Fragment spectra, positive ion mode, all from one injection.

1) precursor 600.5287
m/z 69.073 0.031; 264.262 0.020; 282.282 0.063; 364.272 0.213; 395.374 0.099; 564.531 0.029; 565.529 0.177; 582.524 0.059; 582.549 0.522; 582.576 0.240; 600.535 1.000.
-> Tentative composition C37H71NNaO3+. This ion alone may not settle the call. Retention time: 11.5 min.

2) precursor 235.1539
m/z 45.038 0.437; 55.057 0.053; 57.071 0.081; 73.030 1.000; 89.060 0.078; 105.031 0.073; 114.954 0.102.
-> Tentative composition C11H23O5+. This ion alone may not settle the call. Some main peaks are unassigned, so the spectrum may be mixed. Retention time: 12.5 min.

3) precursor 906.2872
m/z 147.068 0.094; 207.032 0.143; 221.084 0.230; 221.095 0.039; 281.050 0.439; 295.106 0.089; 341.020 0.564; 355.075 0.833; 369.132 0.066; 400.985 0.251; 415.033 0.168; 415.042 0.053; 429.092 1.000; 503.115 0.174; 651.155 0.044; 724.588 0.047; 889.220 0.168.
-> Likely siloxane background ion. Retention time: 12.6 min.

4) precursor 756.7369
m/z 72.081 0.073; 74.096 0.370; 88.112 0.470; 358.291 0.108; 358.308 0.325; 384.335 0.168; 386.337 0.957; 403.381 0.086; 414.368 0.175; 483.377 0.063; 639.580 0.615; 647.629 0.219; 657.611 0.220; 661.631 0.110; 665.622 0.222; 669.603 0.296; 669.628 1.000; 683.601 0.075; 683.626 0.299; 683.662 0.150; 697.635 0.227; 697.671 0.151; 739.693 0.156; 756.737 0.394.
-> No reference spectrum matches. No formula scored well. Low-mass fragments fit 88.112 C5H14N+, 74.096 C4H12N+, 72.081 C4H10N+. Retention time: 12.4 min.

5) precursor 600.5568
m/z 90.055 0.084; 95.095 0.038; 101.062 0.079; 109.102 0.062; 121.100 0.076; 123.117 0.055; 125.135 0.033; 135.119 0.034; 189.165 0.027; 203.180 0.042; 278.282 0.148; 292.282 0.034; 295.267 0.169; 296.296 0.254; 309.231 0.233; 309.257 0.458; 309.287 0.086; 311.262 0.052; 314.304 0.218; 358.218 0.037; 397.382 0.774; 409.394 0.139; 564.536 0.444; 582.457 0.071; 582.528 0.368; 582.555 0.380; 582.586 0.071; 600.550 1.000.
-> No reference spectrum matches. Tentative formulas, best first: C36H74NO5+, score 0.50. Assuming C36H74NO5+: fragment formulas: 564.536 C36H70NO3+, 314.304 C19H40NO2+, 309.257 C23H33+, 296.296 C19H38NO+, 203.180 C15H23+, 123.117 C9H15+, 121.100 C9H13+, 109.102 C8H13+. Losses from the precursor: 2 H2O to 564.536. Retention time: 11.2 min.

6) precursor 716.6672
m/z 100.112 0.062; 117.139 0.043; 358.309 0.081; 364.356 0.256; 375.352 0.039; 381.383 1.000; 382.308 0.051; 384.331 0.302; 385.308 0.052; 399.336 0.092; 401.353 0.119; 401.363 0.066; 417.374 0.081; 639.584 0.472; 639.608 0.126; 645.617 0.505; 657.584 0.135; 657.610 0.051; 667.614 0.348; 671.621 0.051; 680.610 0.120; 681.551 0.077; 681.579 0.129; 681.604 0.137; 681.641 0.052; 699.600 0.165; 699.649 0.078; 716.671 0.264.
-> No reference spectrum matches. Tentative formulas, best first: C45H86N3O3+, score 0.35. Low-mass fragments fit 100.112 C6H14N+. Retention time: 12.0 min.

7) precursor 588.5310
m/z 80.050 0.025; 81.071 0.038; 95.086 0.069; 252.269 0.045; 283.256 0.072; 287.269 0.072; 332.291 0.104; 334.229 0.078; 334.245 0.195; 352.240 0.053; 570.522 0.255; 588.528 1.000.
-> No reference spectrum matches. Tentative formulas, best first: C33H70N3O5+, score 0.08. Losses from the precursor: H2O to 570.522. Low-mass fragments fit 95.086 C7H11+, 81.071 C6H9+, 80.050 C5H6N+. Retention time: 11.4 min.

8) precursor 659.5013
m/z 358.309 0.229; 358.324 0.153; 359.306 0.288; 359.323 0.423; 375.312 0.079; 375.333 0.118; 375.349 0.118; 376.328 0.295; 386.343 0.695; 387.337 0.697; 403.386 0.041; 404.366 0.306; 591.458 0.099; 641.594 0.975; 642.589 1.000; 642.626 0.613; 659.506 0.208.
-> Tentative composition C39H72KO5+. This ion alone may not settle the call. Retention time: 12.0 min.

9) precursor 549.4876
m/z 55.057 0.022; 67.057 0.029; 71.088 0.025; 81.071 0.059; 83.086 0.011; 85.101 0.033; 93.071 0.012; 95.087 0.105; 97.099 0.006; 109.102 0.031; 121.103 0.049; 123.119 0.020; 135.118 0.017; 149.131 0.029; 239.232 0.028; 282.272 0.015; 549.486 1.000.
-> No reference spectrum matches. No formula scored well. Low-mass fragments fit 109.102 C8H13+, 85.101 C6H13+, 83.086 C6H11+, 81.071 C6H9+. Retention time: 11.4 min.

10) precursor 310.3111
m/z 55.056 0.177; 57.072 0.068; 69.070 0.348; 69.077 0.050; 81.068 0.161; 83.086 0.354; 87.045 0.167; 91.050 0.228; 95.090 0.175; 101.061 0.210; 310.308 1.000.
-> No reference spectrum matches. No formula scored well. Low-mass fragments fit 101.061 C5H9O2+, 83.086 C6H11+, 69.070 C5H9+. Retention time: 12.7 min.

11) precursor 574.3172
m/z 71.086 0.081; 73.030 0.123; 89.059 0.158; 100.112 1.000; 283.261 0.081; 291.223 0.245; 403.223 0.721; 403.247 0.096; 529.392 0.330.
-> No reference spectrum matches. No formula scored well. Low-mass fragments fit 100.112 C6H14N+, 89.059 C4H9O2+, 71.086 C5H11+. Often a marker: 89.059 (polyethylene glycol unit); isomers are possible. Retention time: 12.1 min.

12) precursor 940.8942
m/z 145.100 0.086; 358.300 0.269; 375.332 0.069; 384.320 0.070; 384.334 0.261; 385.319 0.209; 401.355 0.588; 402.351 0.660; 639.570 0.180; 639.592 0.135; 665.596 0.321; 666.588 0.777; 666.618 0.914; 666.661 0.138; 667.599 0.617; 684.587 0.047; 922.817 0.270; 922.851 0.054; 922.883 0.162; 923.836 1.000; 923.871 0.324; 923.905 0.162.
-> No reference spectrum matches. No formula scored well. Losses from the precursor: NH3 to 923.871, H2O to 922.883. Retention time: 12.4 min.

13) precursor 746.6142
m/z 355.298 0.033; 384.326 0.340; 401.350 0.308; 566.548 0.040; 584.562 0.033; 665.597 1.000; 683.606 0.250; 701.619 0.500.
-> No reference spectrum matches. Tentative formulas, best first: C42H84NO9+, score 0.68. If right, neutral C42H83NO9, [M+H]+. Assuming C42H84NO9+: main product ions: 566.548 C36H72NO3+, 384.326 C26H42NO+. Retention time: 11.3 min.

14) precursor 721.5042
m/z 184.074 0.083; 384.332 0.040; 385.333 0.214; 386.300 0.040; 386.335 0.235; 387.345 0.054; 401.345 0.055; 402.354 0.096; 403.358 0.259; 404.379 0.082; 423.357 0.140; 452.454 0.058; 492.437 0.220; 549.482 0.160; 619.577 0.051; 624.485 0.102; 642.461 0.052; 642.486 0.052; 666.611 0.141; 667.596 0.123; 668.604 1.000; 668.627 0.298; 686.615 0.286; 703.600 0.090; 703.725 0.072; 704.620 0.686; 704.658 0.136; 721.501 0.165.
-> Tentative composition C38H74O10P+. This ion alone may not settle the call. Retention time: 11.3 min.

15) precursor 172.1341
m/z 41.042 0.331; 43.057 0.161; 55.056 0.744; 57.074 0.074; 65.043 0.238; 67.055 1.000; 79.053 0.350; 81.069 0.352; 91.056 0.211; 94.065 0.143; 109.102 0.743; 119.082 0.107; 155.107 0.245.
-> Likely formula C9H17NO2 ([M+H]+, ion C9H18NO2+). Retention time: 12.7 min.
Peak formulas, by exact mass: m/z 155.107 C9H15O2+; m/z 109.102 C8H13+; m/z 94.065 C6H8N+; m/z 81.069 C6H9+; m/z 79.053 C6H7+; m/z 67.055 C5H7+
Possible structures for C9H17NO2 [M+H]+ (probability): 0.10 9-oxononanamide, NC(=O)CCCCCCCC=O; 0.90 none of these

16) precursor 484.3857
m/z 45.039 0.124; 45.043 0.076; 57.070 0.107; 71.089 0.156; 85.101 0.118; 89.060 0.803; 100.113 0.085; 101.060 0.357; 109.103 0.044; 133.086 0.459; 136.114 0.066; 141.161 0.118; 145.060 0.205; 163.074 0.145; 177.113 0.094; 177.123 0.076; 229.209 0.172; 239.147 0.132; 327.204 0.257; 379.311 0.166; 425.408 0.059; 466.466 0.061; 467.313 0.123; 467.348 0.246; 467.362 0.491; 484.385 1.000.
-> Composition C24H54NO8+; not identified further. A better scan would help confirm this. Retention time: 12.0 min.

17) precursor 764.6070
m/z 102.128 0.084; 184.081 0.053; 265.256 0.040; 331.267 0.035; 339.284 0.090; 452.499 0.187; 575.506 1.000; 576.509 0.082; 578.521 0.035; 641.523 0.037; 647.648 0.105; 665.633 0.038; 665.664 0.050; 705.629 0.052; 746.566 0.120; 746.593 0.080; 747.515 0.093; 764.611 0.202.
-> A weak lead: PC 34:0, C42H84NO8P, [M+H]+. The selected precursor is its M+2 isotope peak. Retention time: 11.4 min.

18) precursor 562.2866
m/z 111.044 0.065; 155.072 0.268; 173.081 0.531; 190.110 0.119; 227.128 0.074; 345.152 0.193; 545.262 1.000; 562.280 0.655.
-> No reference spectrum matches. Tentative formulas, best first: C30H39F3N3O4+, score 0.15. Losses from the precursor: NH3 to 545.262. Retention time: 12.0 min.

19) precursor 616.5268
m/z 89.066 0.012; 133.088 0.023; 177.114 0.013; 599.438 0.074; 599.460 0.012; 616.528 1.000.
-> Composition C37H71NNaO4+; not identified further. This ion alone may not settle the call. Retention time: 11.3 min.

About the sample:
Source given for the study: unidentified soil organisms
MS platform: TripleTOF 5600
Sample: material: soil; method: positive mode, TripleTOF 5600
Title: Nitrogen deposition soil samples
